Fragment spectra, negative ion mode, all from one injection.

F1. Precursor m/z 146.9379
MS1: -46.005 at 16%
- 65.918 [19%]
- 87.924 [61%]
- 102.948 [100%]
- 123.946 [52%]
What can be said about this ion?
Likely iron adduct ion: FeC2H3O4-. Estimated probability 0.96. Retention time: 107 s. CE 57.

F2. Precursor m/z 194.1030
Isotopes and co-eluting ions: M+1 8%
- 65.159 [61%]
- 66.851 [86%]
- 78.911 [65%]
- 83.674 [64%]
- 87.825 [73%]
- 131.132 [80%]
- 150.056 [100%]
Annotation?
Best ion formula, uncertain: C7H16NO5-. Much of the strong signal is not assigned to this ion. Retention time: 107 s. CE 57.

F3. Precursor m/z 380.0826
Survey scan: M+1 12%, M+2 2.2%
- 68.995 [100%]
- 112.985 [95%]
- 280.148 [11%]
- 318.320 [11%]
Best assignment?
[M+CF3COO]- of C10H13N5O4, probably Adenosine, Nc1ncnc2c1ncn2C1OC(CO)C(O)C1O. This ion alone may not settle the call. Estimated probability 0.73. Retention time: 104 s. CE 57.
Peak formulas, by exact mass: 112.985 C2F3O2-; 68.995 CF3-

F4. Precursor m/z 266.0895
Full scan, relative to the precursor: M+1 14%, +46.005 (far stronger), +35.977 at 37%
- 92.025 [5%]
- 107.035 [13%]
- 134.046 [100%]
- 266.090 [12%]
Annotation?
[M-H]- of C10H13N5O4, probably Adenosine, Nc1ncnc2c1ncn2C1OC(CO)C(O)C1O. Estimated probability 0.78. Retention time: 103 s. CE 57.
Peak formulas, by exact mass: 266.090 C10H12N5O4- precursor; 134.046 C5H4N5- deprotonated adenine; 92.025 C4H2N3- (C6H10N2O4 lost)
Ranked candidates for C10H13N5O4 [M-H]-: Adenosine, Nc1ncnc2c1ncn2C1OC(CO)C(O)C1O (0.78); something else (0.22)

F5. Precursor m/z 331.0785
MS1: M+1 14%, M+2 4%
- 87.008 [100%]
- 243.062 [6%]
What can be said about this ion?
Best ion formula, uncertain: C12H15N2O9-. Estimated probability 0.67. Retention time: 100 s. CE 57.
Peak formulas, by exact mass: 243.062 C9H11N2O6- (C3H4O3 lost); 87.008 C3H3O3-

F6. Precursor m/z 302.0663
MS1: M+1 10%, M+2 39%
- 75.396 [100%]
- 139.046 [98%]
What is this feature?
The ion is C10H13ClN5O4-. This ion alone may not settle the call. Much of the strong signal is not assigned to this ion. Retention time: 104 s. CE 57.

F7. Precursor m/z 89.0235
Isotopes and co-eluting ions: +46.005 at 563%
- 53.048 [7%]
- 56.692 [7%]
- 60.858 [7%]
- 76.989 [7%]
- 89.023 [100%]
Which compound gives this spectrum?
The ion is C3H5O3-. A better scan would help confirm this. Retention time: 101 s. CE 57.

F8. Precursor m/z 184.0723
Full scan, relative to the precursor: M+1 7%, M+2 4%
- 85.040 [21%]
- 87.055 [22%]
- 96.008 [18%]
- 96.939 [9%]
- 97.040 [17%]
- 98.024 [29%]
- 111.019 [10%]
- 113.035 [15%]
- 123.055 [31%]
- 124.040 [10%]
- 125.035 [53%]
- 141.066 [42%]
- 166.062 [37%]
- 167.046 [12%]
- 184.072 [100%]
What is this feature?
Tentatively 2-(5-methyl-3,6-dioxopiperazin-2-yl)acetamide, CC1NC(=O)C(CC(N)=O)NC1=O or a related isomer (C7H11N3O3, [M-H]-). Estimated probability 0.69. Retention time: 101 s. CE 57.
Peak formulas, by exact mass: 184.072 C7H10N3O3- precursor; 167.046 C7H7N2O3- (NH3 lost); 166.062 C7H8N3O2- (H2O lost); 141.066 C6H9N2O2- (HNCO lost); 125.035 C5H5N2O2- (C2H5NO lost); 124.040 C6H6NO2- (CH4N2O lost); 123.055 C6H7N2O- (CH3NO2 lost); 113.035 C4H5N2O2- (C3H5NO lost); 111.019 C4H3N2O2- (C3H7NO lost); 98.024 C4H4NO2- (C3H6N2O lost); 97.040 C4H5N2O- (C3H5NO2 lost); 96.008 C4H2NO2- (C3H8N2O lost); 87.055 C3H7N2O- (C4H3NO2 lost); 85.040 C3H5N2O- (C4H5NO2 lost)
Ranked candidates for C7H11N3O3 [M-H]-: 2-(5-methyl-3,6-dioxopiperazin-2-yl)acetamide, CC1NC(=O)C(CC(N)=O)NC1=O (0.69); something else (0.31)

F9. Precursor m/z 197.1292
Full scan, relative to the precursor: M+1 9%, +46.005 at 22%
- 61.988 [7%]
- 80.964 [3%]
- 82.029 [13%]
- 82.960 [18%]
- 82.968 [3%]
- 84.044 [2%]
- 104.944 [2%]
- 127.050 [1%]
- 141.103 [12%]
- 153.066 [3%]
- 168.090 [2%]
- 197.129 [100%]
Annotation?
The ion is C10H17N2O2-. Retention time: 97 s. CE 57.

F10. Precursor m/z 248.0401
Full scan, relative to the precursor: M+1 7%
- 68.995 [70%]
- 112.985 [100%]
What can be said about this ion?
[M+CF3COO]- of C5H5N5, probably Adenine, Nc1nc[nH]c2ncnc1-2. This ion alone may not settle the call. Estimated probability 0.88. Retention time: 101 s. CE 57.
Peak formulas, by exact mass: 112.985 C2F3O2- (C5H5N5 lost); 68.995 CF3- (C6H5N5O2 lost)

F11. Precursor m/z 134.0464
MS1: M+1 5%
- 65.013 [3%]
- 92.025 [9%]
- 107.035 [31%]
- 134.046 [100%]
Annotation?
[M-H]- of C5H5N5; best candidate, uncertain: Adenine, Nc1nc[nH]c2ncnc1-2. A better scan would help confirm this. Estimated probability 0.61. Retention time: 99 s. CE 57.
Peak formulas, by exact mass: 134.046 C5H4N5- precursor; 107.035 C4H3N4- (HCN lost); 92.025 C4H2N3- (CH2N2 lost); 65.013 C3HN2- (C2H3N3 lost)
Ranked candidates for C5H5N5 [M-H]-: Adenine, Nc1nc[nH]c2ncnc1-2 (0.61); something else (0.39)

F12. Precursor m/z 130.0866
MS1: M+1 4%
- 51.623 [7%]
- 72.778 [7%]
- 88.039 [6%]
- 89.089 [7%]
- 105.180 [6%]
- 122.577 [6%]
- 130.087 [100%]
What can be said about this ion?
The ion is C6H12NO2-. A better scan would help confirm this. Retention time: 104 s. CE 57.

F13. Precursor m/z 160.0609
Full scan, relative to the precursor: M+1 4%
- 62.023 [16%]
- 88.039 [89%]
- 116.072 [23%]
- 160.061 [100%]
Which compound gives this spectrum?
Ion C6H10NO4-, likely [M-H]- of C6H11NO4; structure open. Estimated probability 0.90. Retention time: 96 s. CE 57.
Peak formulas, by exact mass: 160.061 C6H10NO4- precursor; 116.072 C5H10NO2- (CO2 lost); 88.039 C3H6NO2- (C3H4O2 lost); 62.023 CH4NO2- (C5H6O2 lost)
Ranked candidates for C6H11NO4 [M-H]-: 3-(2-carboxyethylamino)propanoic acid, O=C(O)CCNCCC(=O)O (0.37); something else (0.63)

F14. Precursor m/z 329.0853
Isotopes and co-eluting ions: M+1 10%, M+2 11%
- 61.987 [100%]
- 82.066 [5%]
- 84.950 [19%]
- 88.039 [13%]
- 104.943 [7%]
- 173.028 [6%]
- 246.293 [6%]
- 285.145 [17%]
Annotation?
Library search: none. Candidate ion formulas, none certain: C8H18N4O8P- 0.20. Retention time: 105 s. CE 57.

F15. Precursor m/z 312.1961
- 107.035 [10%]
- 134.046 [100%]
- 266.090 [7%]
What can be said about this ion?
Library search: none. Candidate ion formulas, none certain: C12H30N3O4S- 0.28. The spectrum may be mixed. Retention time: 105 s. CE 57.

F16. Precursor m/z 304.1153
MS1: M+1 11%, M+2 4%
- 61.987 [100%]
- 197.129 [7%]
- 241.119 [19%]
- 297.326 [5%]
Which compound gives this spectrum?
Best ion formula, uncertain: C11H18N3O7-. Estimated probability 0.70. Retention time: 98 s. CE 57.
Peak formulas, by exact mass: 197.129 C10H17N2O2- (CHNO5 lost)

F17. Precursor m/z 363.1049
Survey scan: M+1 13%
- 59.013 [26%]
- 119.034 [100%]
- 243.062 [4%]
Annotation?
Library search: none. Candidate ion formulas, none certain: C13H19N2O10- 0.39. Retention time: 99 s. CE 57.

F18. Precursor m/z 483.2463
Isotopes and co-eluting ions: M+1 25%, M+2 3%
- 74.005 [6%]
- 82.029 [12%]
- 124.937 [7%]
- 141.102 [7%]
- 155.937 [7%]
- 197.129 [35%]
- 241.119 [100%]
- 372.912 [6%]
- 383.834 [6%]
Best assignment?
Best ion formula, uncertain: C22H35N4O8-. Estimated probability 0.60. Retention time: 99 s. CE 57.
Peak formulas, by exact mass: 197.129 C10H17N2O2-; 141.102 C7H13N2O-; 82.029 C4H4NO-

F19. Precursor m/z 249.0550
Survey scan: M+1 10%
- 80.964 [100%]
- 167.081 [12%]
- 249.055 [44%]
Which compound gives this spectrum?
Best ion formula, uncertain: C8H13N2O5S-. Estimated probability 0.83. Retention time: 106 s. CE 57.
Peak formulas, by exact mass: 249.055 C8H13N2O5S- precursor; 167.081 C8H11N2O2- (H2O3S lost); 80.964 HO3S- (C8H12N2O2 lost)

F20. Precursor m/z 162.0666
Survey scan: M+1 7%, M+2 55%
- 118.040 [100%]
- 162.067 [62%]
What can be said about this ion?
Ion C8H8N3O-, likely [M-H]- of C8H9N3O; structure open. Estimated probability 0.74. Retention time: 106 s. CE 57.
Peak formulas, by exact mass: 162.067 C8H8N3O- precursor; 118.040 C6H4N3- (C2H4O lost)

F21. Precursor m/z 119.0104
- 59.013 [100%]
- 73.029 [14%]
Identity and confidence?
Best ion formula, uncertain: C2H3N2O4-. A better scan would help confirm this. The spectrum may be mixed. Retention time: 96 s. CE 57.

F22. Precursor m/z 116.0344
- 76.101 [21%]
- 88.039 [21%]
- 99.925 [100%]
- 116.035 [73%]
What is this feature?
The ion is C4H6NO3-. A better scan would help confirm this. Retention time: 102 s. CE 57.

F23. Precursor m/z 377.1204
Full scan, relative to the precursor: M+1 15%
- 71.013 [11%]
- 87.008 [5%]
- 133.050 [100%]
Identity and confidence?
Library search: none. Candidate ion formulas, none certain: C19H21O8- 0.12; C23H18FO4- 0.11. Retention time: 100 s. CE 57.

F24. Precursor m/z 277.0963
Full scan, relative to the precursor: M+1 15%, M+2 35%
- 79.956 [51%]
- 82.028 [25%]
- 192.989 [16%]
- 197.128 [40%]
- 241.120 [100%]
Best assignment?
Ion C11H18ClN2O4-, likely [M+Cl]- of C11H18N2O4; structure open. Likely class: Carboxylic acids and derivatives. This ion alone may not settle the call. Estimated probability 0.87. Retention time: 97 s. CE 57.
Peak formulas, by exact mass: 241.120 C11H17N2O4- (HCl lost); 197.128 C10H17N2O2- (CHClO2 lost); 82.028 C4H4NO- (C7H14ClNO3 lost)

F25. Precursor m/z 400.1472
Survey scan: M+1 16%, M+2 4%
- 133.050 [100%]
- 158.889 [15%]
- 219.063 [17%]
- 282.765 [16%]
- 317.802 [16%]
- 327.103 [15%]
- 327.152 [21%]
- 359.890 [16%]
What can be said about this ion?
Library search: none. Formula: undetermined. Retention time: 105 s. CE 57.

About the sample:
Instrument: Thermo Q Exactive HF hybrid Orbitrap
Preparation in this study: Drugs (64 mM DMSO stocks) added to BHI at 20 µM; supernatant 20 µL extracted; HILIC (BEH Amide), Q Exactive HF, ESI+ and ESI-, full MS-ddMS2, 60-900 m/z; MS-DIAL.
Material: bacterial growth medium
Run type: medium control
Treatment: Dexchlorpheniraminemaleate
Dose: 20 µM
Medium: Brain Heart Infusion
Data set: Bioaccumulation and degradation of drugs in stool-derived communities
